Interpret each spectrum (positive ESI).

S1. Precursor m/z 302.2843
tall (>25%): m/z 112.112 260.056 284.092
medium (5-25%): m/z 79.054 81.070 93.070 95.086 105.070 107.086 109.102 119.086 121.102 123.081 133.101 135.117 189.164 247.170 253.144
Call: Low-mass fragments fit 135.117 C10H15+, 133.101 C10H13+, 121.102 C9H13+, 119.086 C9H11+, 112.112 C7H14N+, 109.102 C8H13+, 107.086 C8H11+, 105.070 C8H9+, 95.086 C7H11+, 93.070 C7H9+, 81.070 C6H9+, 79.054 C6H7+. Retention time: 9.4 min.

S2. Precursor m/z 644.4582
tall (>25%): m/z 145.086 [C7H13O3+]
medium (5-25%): m/z 87.044 [C4H7O2+] 184.073 [C9H12O4+•]
short (<5%): m/z 86.097 91.054 93.070 104.107 117.091 119.085 137.060 203.127
Call: Best ion formula, uncertain: C31H66NO12+. The call may need more than this one scan. Estimated probability 0.78. Retention time: 9.9 min.

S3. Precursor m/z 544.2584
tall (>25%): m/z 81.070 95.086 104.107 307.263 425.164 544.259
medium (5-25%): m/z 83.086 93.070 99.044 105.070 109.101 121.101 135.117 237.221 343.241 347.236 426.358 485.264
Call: Low-mass fragments fit 135.117 C10H15+, 121.101 C9H13+, 109.101 C8H13+, 105.070 C8H9+, 104.107 C5H14NO+, 99.044 C5H7O2+, 95.086 C7H11+, 93.070 C7H9+, 83.086 C6H11+, 81.070 C6H9+. Possible markers: 104.107 (choline). Retention time: 10.2 min.

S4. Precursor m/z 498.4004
tall (>25%): m/z 117.091 [C6H13O2+] 131.070 [C6H11O3+]
medium (5-25%): m/z 79.054 [C6H7+] 81.070 [C6H9+] 89.060 [C4H9O2+] 91.055 [C7H7+] 93.070 [C7H9+] 95.086 [C7H11+] 102.055 103.075 [C5H11O2+] 109.101 [C8H13+] 115.075 [C6H11O2+] 119.086 [C9H11+] 133.086 [C6H13O3+] 133.101 [C10H13+] 175.134 [C9H19O3+] 233.175 [C12H25O4+] 309.244
Call: Likely formula C25H52O8 ([M+NH4]+, ion C25H56NO8+). A better scan would help confirm this. Estimated probability 0.92. Retention time: 10.5 min.
Chance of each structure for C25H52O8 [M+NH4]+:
- CCCCCCCCCCCOCCOCCOCCOCCOCCOCCOCCO 34%
- not listed 66%

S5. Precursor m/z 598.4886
tall (>25%): m/z 89.060 133.086
medium (5-25%): m/z 85.101 [C6H13+] 97.102 [C7H13+] 177.112 371.228 [C16H35O9+] 581.463 [C31H65O9+ loss of NH3]
short (<5%): m/z 83.086 87.044 [C4H7O2+] 90.879 111.117 [C8H15+] 117.091 [C6H13O2+] 131.071 193.918 199.971 210.766 299.296 [C19H39O2+] 300.849
Call: [M+NH4]+ of C31H64O9; a weak lead is CCCCCCCCCCCCCCCOCCOCCOCCOCCOCCOCCOCCOCCO or something close to it. Estimated probability 0.68. Retention time: 11.3 min.
Chance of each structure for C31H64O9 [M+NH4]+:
- CCCCCCCCCCCCCCCOCCOCCOCCOCCOCCOCCOCCOCCO 68%
- not listed 32%

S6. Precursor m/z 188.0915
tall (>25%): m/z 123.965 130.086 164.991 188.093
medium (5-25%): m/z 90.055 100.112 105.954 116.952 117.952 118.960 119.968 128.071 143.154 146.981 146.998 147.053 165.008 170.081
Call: Low-mass fragments fit 130.086 C6H12NO2+, 128.071 C6H10NO2+, 100.112 C6H14N+, 90.055 C3H8NO2+. Retention time: 13.0 min.

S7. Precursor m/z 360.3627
tall (>25%): m/z 91.054 [C7H7+] 360.363 [precursor]
medium (5-25%): m/z 268.300 [C18H38N+ loss of C7H8]
short (<5%): m/z 95.086 [C7H11+] 98.898 229.213
Call: [M]+ of C25H46N; a weak lead is Cetalkonium, CCCCCCCCCCCCCCCC[N+](C)(C)Cc1ccccc1 or something close to it. Estimated probability 0.53. Retention time: 13.0 min.
Chance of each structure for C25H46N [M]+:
- Cetalkonium, CCCCCCCCCCCCCCCC[N+](C)(C)Cc1ccccc1 21%
- not listed 79%

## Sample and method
Source given for the study: Ocean Environmental Samples
MS platform: Q Exactive
Method: Q Exactive
Project: 220420 EcoHABMBARI0421 EnvMetabOrbi
